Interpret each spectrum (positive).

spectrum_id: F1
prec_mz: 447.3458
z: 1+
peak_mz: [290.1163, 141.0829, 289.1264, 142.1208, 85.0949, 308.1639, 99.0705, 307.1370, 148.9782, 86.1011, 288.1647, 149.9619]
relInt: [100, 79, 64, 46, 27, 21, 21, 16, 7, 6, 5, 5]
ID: Tentative composition C28H47O4+. A better scan would help confirm this. Much of the strong signal is not assigned to this ion. It comes off at 973 s.

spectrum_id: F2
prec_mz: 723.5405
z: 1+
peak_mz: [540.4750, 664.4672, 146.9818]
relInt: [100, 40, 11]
label: [null, "C36H68NNaO6P+ loss of C3H9N", null]
ID: Probably SM 34:2;O2, C39H77N2O6P, as [M+Na]+. A better scan would help confirm this. It comes off at 978 s.

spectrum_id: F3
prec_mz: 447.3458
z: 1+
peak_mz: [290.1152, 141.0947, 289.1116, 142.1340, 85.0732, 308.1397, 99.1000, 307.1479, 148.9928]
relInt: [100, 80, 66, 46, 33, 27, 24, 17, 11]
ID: Tentative composition C28H47O4+. A better scan would help confirm this. Much of the strong signal is not assigned to this ion. It comes off at 994 s.

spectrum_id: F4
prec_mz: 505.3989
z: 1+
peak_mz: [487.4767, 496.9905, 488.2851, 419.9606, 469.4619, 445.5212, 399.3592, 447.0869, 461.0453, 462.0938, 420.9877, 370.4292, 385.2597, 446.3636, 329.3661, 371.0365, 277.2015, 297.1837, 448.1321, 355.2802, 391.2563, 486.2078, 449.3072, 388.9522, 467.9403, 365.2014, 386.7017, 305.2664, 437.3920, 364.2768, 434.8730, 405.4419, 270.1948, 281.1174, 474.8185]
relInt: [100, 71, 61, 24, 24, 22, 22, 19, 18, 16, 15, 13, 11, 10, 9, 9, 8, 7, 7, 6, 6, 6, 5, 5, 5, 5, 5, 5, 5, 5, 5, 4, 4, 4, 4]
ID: Tentative composition C30H53N2O4+. A better scan would help confirm this. Much of the strong signal is not assigned to this ion. It comes off at 994 s.

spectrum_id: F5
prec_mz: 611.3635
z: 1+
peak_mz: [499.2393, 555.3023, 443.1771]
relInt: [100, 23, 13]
label: ["C32H36O3P+", "C36H44O3P+ loss of C4H8", "C28H28O3P+"]
ID: Tentative composition C40H52O3P+. It comes off at 996 s.
Possible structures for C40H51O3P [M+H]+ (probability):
  CC(C)(C)c1ccc(OP(Oc2ccc(-c3ccccc3)cc2)Oc2ccc(C(C)(C)C)cc2C(C)(C)C)c(C(C)(C)C)c1 (in silico), p=0.10
  not listed, p=0.90

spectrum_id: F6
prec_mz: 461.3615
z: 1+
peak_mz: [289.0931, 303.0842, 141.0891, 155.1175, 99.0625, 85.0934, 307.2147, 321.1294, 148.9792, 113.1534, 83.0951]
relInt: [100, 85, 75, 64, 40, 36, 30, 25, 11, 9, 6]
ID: Composition C29H49O4+; not identified further. A better scan would help confirm this. Much of the strong signal is not assigned to this ion. It comes off at 997 s.

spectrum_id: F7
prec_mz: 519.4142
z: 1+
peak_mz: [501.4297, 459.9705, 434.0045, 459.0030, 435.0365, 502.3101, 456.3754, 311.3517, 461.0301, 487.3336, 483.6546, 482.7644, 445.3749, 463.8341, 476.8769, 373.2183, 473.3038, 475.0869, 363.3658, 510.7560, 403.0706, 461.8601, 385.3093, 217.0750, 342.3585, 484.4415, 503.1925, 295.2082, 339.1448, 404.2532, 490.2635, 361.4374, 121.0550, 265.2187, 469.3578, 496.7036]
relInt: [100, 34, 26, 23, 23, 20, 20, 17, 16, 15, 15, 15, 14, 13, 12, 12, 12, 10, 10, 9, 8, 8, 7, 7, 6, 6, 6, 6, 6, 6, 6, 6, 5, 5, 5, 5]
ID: Tentative composition C31H55N2O4+. A better scan would help confirm this. Much of the strong signal is not assigned to this ion. It comes off at 1001 s.

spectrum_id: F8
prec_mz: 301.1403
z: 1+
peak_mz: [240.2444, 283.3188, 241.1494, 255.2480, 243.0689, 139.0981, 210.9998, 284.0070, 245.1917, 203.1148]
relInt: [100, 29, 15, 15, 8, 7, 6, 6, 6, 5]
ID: Composition C16H22NaO4+; not identified further. Another ion of the same compound would help confirm this. It comes off at 1011 s.

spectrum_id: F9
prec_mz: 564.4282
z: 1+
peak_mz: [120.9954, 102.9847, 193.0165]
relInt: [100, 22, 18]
label: ["C3H5O3S+", "C3H3O2S+", "C6H9O5S+"]
ID: Ion C30H62NO6S+, likely [M+NH4]+ of C30H58O6S; structure open. It comes off at 1011 s.
Possible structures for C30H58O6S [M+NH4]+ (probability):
  Propanoic acid, 3,3'-sulfonylbis-, didodecyl ester, CCCCCCCCCCCCOC(=O)CCS(=O)(=O)CCC(=O)OCCCCCCCCCCCC, p=0.46
  not listed, p=0.54

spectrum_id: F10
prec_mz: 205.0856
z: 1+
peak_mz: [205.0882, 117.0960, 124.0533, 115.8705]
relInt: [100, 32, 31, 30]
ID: Tentative composition C12H13O3+. It comes off at 1021 s.

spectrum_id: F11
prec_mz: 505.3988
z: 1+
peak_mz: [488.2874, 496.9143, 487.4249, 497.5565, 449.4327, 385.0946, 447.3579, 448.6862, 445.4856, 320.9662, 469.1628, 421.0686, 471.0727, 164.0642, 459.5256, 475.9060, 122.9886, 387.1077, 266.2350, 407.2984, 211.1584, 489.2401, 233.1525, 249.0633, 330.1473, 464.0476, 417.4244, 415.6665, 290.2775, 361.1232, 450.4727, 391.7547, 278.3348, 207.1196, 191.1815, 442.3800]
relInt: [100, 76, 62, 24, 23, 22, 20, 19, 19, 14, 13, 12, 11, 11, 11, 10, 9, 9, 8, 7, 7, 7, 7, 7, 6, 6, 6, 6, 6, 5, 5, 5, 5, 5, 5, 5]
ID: Tentative composition C30H53N2O4+. A better scan would help confirm this. Much of the strong signal is not assigned to this ion. It comes off at 1028 s.

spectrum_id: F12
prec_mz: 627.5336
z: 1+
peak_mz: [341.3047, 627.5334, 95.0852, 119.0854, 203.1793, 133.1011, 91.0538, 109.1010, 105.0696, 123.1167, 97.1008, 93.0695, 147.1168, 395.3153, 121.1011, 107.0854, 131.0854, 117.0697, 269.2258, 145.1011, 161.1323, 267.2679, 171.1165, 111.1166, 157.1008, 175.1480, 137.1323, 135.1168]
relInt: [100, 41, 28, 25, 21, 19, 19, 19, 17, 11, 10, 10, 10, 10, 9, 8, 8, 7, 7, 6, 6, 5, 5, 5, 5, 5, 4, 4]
label: ["C21H41O3+", "precursor", "C7H11+", "C9H11+", "C15H23+", "C10H13+", "C7H7+", "C8H13+", "C8H9+", "C9H15+", "C7H13+", "C7H9+", "C11H15+", "C24H43O4+", "C9H13+", "C8H11+", "C10H11+", "C9H9+", "C20H29+", "C11H13+", "C12H17+", "C18H35O+", "C13H15+", "C8H15+", "C12H13+", "C13H19+", "C10H17+", "C10H15+"]
ID: Tentative composition C41H71O4+. It comes off at 1037 s.

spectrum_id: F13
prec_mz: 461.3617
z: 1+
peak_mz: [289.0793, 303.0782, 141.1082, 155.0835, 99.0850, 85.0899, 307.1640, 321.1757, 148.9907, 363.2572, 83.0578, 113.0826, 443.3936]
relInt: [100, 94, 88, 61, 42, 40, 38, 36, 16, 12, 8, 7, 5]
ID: Tentative composition C29H49O4+. A better scan would help confirm this. Much of the strong signal is not assigned to this ion. It comes off at 1067 s.

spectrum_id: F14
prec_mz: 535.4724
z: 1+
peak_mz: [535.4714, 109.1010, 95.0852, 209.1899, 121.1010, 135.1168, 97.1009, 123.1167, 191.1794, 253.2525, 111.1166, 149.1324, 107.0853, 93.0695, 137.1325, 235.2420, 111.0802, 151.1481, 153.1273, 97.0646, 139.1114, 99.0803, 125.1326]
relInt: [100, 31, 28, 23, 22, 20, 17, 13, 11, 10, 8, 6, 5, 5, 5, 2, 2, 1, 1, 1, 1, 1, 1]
label: ["precursor", "C8H13+", "C7H11+", "C14H25O+", "C9H13+", "C10H15+", "C7H13+", "C9H15+", "C14H23+", "C17H33O+", "C8H15+", "C11H17+", "C8H11+", "C7H9+", "C10H17+", "C17H31+", "C7H11O+", "C11H19+", "C10H17O+", "C6H9O+", "C9H15O+", "C6H11O+", "C9H17+"]
ID: Tentative composition C34H63O4+. It comes off at 1080 s.

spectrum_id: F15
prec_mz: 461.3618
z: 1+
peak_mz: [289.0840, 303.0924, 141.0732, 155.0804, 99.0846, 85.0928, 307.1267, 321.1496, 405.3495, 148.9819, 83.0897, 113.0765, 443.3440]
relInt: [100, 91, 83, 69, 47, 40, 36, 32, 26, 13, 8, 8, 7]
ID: Tentative composition C29H49O4+. A better scan would help confirm this. Much of the strong signal is not assigned to this ion. It comes off at 1103 s.

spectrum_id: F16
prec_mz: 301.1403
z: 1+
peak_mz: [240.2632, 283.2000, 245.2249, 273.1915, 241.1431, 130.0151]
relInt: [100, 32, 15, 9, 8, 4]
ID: Tentative composition C16H22NaO4+. Another ion of the same compound would help confirm this. It comes off at 1112 s.

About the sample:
Source: Homo sapiens
Acquired on: LTQ Velos ETD
Method: lipidomics LC-MS/MS positive mode
Material: cerebrospinal fluid
Clinical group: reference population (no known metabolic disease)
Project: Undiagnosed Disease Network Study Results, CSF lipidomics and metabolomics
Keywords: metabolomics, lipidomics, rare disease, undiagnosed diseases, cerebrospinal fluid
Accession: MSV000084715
